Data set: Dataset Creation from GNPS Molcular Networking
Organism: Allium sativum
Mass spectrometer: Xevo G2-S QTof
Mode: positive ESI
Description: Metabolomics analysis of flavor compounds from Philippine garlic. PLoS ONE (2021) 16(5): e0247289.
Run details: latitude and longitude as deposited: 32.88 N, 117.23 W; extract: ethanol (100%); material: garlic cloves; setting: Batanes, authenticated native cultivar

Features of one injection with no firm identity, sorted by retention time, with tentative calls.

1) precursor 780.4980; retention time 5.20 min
strong (>30%): 184.075 597.490 721.484 722.490
medium (5-30%): 146.982 [C2H5NaO4P+] 575.512 598.486 723.492
Call: Ion formula probably C44H72NNaO7P+. This ion alone may not settle the call. (p = 0.58)

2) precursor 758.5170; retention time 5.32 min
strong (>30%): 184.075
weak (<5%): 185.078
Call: A weak lead: PC 36:7, C44H74NO8P, [M+H-H2O]+. A better scan would help confirm this. (p = 0.69)

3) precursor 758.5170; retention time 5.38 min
strong (>30%): 184.072 [C5H15NO4P+]
weak (<5%): 185.075
Call: Probably PC 36:7, C44H74NO8P, as [M+H-H2O]+. A better scan would help confirm this. (p = 0.74)

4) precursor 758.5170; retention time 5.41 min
strong (>30%): 184.072 [C5H15NO4P+]
weak (<5%): 185.075
Call: Probably PC 36:7, C44H74NO8P, as [M+H-H2O]+. A better scan would help confirm this. (p = 0.73)

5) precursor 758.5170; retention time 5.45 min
strong (>30%): 184.072 [C5H15NO4P+]
weak (<5%): 185.075
Call: Probably PC 36:7, C44H74NO8P, as [M+H-H2O]+. A better scan would help confirm this. (p = 0.73)

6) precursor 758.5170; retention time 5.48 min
strong (>30%): 184.072 [C5H15NO4P+]
weak (<5%): 185.075
Call: Probably PC 36:7, C44H74NO8P, as [M+H-H2O]+. A better scan would help confirm this. (p = 0.74)
